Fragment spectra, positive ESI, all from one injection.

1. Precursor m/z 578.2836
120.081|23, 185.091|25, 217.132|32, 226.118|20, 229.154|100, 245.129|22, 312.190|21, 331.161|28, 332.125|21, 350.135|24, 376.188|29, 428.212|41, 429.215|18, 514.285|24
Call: Tentative composition C24H44N5O9S+. This scan alone may not settle the call. Confidence 0.71. Retention time: 118 s.
Peaks: 120.081 = C8H10N+; 226.118 = C10H16N3O3+; 229.154 = C11H21N2O3+

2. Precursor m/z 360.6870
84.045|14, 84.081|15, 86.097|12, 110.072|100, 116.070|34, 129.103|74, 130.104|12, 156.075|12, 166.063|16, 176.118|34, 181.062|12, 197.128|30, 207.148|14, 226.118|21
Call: Small ions: 116.070 C5H10NO2+, 86.097 C5H12N+, 84.081 C5H10N+. Often a marker: 84.081 (lysine or pipecolate immonium); isomers are possible. Retention time: 116 s.

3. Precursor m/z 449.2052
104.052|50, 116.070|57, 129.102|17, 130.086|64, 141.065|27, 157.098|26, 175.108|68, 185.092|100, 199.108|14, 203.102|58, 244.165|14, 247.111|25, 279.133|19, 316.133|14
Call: Tentatively CSCCC(NC(=O)C(NC(=O)C(N)C(C)O)C(C)O)C(=O)N1CCCC1C(=O)O or a related isomer (C18H32N4O7S, [M+H]+). Confidence 0.57. Retention time: 115 s.
Peaks: 104.052 = C4H10NS+; 116.070 = C5H10NO2+; 129.102 = C6H13N2O+; 130.086 = C6H12NO2+; 141.065 = C6H9N2O2+; 157.098 = C7H13N2O2+; 175.108 = C7H15N2O3+; 185.092 = C8H13N2O3+; 199.108 = C9H15N2O3+; 203.102 = C8H15N2O4+; 244.165 = C11H22N3O3+; 247.111 = C10H19N2O3S+
Ranked candidates for C18H32N4O7S [M+H]+: CSCCC(NC(=O)C(NC(=O)C(N)C(C)O)C(C)O)C(=O)N1CCCC1C(=O)O, p=0.57; not listed, p=0.43

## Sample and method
Source given for the study: environmental samples
Instrument: maXis
Preparation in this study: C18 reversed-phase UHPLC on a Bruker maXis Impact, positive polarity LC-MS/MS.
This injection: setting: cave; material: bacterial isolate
Study: Cave Bacteria Metabolic Profiling
